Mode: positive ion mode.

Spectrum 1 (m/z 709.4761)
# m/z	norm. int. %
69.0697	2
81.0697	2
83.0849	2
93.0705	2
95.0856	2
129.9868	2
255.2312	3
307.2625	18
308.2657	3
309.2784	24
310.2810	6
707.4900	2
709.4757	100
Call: Small ions: 95.0856 C7H11+, 93.0705 C7H9+, 83.0849 C6H11+, 81.0697 C6H9+, 69.0697 C5H9+. It comes off at 25.2 min.

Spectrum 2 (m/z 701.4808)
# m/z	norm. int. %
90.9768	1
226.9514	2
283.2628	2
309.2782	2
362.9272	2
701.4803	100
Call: Best ion formula, uncertain: C36H70NaO11+. It comes off at 26.4 min.

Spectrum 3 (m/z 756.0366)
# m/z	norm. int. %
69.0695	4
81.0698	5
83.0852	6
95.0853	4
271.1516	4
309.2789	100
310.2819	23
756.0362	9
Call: Small ions: 83.0852 C6H11+, 81.0698 C6H9+. It comes off at 26.9 min.

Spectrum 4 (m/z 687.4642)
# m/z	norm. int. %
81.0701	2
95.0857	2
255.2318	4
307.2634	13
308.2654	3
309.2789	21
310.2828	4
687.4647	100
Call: Small ions: 95.0857 C7H11+, 81.0701 C6H9+. It comes off at 25.0 min.

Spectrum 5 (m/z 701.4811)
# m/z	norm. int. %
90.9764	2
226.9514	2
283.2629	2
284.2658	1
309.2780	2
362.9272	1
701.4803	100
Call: Tentatively CCCCCCCCC=CCCCCCCCC(=O)OCCOCCOCCOCCOCCOCCOCCOCCOCCO or a related isomer (C36H70O11, [M+Na]+). It comes off at 26.4 min.

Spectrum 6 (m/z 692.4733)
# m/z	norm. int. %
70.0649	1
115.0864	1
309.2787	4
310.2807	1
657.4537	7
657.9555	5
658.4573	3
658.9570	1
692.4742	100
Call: Small ions: 115.0864 C5H11N2O+, 70.0649 C4H8N+. It comes off at 26.1 min.

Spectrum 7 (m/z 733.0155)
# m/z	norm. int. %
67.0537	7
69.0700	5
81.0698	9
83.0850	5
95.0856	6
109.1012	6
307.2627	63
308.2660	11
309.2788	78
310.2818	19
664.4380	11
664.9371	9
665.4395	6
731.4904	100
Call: Small ions: 109.1012 C8H13+, 95.0856 C7H11+, 81.0698 C6H9+, 67.0537 C5H7+. It comes off at 25.3 min.

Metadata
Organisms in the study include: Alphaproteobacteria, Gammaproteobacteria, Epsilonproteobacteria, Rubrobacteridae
Mass spectrometer: maXis
Method: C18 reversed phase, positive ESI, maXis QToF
Extract: acetone extract of biomass
Material: bacterial cells
Title: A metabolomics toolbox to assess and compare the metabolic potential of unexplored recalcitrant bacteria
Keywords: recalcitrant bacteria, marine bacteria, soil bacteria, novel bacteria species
